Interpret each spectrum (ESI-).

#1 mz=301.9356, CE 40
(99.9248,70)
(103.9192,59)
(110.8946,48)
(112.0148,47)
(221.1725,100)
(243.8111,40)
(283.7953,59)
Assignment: Reads as inorganic or metal-containing ion. (p = 0.80). Retention time: 122 s.

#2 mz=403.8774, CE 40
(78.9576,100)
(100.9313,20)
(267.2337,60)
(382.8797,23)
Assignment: Reads as inorganic or metal-containing ion. (p = 0.65) The spectrum may be mixed. Retention time: 122 s.

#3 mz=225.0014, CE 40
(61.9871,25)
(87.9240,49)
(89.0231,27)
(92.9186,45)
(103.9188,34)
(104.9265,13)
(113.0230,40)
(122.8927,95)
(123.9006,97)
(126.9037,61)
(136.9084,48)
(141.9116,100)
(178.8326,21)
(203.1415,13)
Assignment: Reads as inorganic or metal-containing ion. (p = 0.80) The spectrum may be mixed. Retention time: 122 s.

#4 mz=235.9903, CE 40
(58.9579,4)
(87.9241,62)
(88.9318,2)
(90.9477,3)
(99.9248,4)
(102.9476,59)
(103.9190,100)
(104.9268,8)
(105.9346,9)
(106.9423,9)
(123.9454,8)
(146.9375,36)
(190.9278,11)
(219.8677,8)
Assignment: Reads as inorganic or metal-containing ion. (p = 0.80) The spectrum may be mixed. Retention time: 122 s.

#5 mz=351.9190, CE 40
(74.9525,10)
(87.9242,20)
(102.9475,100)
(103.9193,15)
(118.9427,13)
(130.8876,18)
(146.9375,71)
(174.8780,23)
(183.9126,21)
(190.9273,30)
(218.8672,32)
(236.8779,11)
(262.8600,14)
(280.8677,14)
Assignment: Reads as inorganic or metal-containing ion. (p = 0.80). Retention time: 123 s.

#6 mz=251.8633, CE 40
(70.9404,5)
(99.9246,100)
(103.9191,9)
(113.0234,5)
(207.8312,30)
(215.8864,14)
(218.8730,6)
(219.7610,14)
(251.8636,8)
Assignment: Reads as inorganic or metal-containing ion. (p = 0.80) The spectrum may be mixed. Retention time: 124 s.

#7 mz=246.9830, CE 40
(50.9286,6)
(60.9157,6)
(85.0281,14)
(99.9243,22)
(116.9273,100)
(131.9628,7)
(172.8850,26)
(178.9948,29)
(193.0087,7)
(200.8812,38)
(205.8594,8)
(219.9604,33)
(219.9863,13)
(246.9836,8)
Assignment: Reads as inorganic or metal-containing ion. (p = 0.80) The spectrum may be mixed. Retention time: 125 s.

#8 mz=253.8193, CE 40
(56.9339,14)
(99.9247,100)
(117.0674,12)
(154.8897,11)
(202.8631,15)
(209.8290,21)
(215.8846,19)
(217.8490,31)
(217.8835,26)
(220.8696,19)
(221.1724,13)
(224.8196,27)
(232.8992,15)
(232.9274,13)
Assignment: Reads as inorganic or metal-containing ion. (p = 0.65) The spectrum may be mixed. Retention time: 125 s.

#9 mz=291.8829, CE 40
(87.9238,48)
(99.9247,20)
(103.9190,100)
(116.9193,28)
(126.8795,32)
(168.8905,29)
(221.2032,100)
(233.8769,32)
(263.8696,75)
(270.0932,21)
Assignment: Reads as inorganic or metal-containing ion. (p = 0.80). Retention time: 125 s.

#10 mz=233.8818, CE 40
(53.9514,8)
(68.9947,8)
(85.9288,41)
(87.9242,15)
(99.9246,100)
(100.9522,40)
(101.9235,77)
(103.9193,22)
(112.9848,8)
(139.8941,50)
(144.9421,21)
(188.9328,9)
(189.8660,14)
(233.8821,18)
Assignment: Reads as inorganic or metal-containing ion. (p = 0.80) The spectrum may be mixed. Retention time: 126 s.

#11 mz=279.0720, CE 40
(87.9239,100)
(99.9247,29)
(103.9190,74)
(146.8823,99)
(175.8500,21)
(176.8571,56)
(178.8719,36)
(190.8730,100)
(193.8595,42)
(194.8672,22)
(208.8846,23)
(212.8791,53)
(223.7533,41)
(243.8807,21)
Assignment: Reads as inorganic or metal-containing ion. (p = 0.80) The spectrum may be mixed. Retention time: 127 s.

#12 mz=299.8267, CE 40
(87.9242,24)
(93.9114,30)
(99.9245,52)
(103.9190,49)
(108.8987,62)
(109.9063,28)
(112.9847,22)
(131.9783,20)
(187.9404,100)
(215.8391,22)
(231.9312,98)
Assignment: Reads as inorganic or metal-containing ion. (p = 0.80) The spectrum may be mixed. Retention time: 128 s.

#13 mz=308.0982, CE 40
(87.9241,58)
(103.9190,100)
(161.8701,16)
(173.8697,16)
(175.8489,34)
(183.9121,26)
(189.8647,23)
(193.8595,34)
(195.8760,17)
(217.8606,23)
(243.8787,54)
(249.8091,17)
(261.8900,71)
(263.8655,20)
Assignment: Tentative composition C11H18NO9-. The call may need more than this one scan. Some main peaks are unassigned, so the spectrum may be mixed. The spectrum may be mixed. Retention time: 128 s.

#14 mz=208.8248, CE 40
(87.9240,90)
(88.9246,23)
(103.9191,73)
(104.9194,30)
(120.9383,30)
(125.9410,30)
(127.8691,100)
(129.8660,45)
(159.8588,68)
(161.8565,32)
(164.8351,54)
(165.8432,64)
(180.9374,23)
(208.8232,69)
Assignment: Reads as inorganic or metal-containing ion. (p = 0.80) The spectrum may be mixed. Retention time: 129 s.

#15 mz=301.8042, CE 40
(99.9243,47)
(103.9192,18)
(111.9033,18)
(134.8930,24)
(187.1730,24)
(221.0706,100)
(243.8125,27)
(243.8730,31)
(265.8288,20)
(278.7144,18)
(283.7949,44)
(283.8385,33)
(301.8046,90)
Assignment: Reads as inorganic or metal-containing ion. (p = 0.65) The spectrum may be mixed. Retention time: 129 s.

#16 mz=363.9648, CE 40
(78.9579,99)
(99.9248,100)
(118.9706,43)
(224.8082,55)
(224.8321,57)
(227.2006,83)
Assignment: Reads as inorganic or metal-containing ion. (p = 0.65) The spectrum may be mixed. Retention time: 131 s.

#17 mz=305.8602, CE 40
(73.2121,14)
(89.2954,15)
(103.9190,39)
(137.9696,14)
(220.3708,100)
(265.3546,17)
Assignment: Reads as inorganic or metal-containing ion. A better scan would help confirm this. (p = 0.78). Retention time: 132 s.

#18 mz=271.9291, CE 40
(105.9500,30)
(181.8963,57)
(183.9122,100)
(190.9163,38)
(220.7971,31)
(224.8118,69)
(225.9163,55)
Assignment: Reads as inorganic or metal-containing ion. (p = 0.65) The spectrum may be mixed. Retention time: 132 s.

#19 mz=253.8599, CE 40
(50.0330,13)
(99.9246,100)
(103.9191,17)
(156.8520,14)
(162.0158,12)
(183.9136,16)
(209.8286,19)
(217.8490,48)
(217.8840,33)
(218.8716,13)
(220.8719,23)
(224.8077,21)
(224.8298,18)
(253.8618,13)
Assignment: Reads as inorganic or metal-containing ion. (p = 0.80) The spectrum may be mixed. Retention time: 132 s.

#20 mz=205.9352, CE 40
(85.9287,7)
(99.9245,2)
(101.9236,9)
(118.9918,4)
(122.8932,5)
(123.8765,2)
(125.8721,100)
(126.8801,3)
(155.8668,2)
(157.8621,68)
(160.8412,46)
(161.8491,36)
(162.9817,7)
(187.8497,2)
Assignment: Reads as inorganic or metal-containing ion. (p = 0.80) The spectrum may be mixed. Retention time: 133 s.

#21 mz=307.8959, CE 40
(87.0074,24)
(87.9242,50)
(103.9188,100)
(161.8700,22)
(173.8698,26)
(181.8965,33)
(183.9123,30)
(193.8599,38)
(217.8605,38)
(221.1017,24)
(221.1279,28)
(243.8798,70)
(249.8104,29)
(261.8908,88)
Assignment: Reads as inorganic or metal-containing ion. (p = 0.80) The spectrum may be mixed. Retention time: 134 s.

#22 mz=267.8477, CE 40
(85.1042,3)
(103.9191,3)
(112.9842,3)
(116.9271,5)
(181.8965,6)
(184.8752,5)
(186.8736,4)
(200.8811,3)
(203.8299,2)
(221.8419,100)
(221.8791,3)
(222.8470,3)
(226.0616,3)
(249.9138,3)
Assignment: Reads as inorganic or metal-containing ion. (p = 0.80). Retention time: 136 s.

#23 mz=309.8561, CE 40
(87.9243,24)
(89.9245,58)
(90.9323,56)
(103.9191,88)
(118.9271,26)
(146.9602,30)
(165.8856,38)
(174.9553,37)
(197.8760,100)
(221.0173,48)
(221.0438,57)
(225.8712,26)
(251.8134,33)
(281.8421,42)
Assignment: Reads as inorganic or metal-containing ion. (p = 0.80). Retention time: 136 s.

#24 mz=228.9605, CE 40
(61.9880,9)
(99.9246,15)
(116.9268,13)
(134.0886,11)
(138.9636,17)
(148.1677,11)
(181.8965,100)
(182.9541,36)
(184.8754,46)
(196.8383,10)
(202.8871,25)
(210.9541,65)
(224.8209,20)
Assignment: Reads as inorganic or metal-containing ion. (p = 0.80) The spectrum may be mixed. Retention time: 137 s.

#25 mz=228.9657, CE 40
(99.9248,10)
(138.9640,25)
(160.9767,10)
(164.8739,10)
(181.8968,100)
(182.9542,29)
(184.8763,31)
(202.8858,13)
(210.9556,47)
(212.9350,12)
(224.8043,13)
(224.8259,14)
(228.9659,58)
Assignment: Reads as inorganic or metal-containing ion. (p = 0.80) The spectrum may be mixed. Retention time: 139 s.

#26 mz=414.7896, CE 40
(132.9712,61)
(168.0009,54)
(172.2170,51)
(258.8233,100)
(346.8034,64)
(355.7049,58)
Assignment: Reads as inorganic or metal-containing ion. (p = 0.65). Retention time: 141 s.

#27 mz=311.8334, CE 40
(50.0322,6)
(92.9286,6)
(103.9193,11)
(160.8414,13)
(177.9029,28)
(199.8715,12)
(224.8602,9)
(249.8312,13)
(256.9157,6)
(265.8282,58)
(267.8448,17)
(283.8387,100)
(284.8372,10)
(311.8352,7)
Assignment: Reads as inorganic or metal-containing ion. (p = 0.80). Retention time: 143 s.

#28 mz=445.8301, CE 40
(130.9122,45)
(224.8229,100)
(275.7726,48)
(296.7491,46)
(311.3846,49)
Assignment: Reads as inorganic or metal-containing ion. (p = 0.65). Retention time: 143 s.

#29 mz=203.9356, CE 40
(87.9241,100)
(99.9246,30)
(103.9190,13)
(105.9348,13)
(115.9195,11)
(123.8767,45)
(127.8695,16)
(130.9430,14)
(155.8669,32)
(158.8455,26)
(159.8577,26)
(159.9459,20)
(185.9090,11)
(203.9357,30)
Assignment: Reads as inorganic or metal-containing ion. (p = 0.80) The spectrum may be mixed. Retention time: 144 s.

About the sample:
Species: Edwardsiella tarda
Instrument: Agilent 6470A
Strain: ATCC 15947
Treatment: exogenous L-arginine
Material: Bacterial cells
Medium: M9 minimal medium
Time: 5 h
Sample: sample source: Wild-type
Dataset: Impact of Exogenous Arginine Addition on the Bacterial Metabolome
